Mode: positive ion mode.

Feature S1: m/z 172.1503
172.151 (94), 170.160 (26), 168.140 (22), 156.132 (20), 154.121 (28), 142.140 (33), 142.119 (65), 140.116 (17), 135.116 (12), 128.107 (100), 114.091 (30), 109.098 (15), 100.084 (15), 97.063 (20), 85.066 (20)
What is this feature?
Losses from the precursor: CH2O to 142.140. Observed at 4.6 min.

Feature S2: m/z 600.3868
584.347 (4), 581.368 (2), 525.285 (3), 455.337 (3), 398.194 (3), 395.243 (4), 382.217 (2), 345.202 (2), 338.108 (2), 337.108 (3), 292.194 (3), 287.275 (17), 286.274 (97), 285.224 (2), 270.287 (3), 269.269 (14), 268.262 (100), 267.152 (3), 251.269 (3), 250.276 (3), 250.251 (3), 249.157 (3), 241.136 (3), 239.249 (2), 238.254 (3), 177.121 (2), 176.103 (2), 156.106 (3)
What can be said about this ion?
Tentative formulas, best first: C28H59NO10P+ (81% of fragment height). Observed at 5.5 min.

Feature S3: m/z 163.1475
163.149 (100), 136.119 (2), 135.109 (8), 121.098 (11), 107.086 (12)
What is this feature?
Composition C12H19+; not identified further. Possibly formed in the source. Observed at 5.8 min.

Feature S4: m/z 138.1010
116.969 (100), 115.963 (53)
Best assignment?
Best ion formula, uncertain: C7H12N3+. This scan alone may not settle the call. Much of the strong signal is not assigned to this ion. Observed at 10.0 min.

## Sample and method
Organism or sample type: Homo sapiens
Acquired on: maXis
Preparation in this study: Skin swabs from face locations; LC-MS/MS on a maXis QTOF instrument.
This injection: time: day 1, 24 hours after first use; treatment: Colgate facial cleanser; material: facial skin swab
Title: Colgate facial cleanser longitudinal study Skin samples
Tags: Facial cleanser, skin, temporal
Accession: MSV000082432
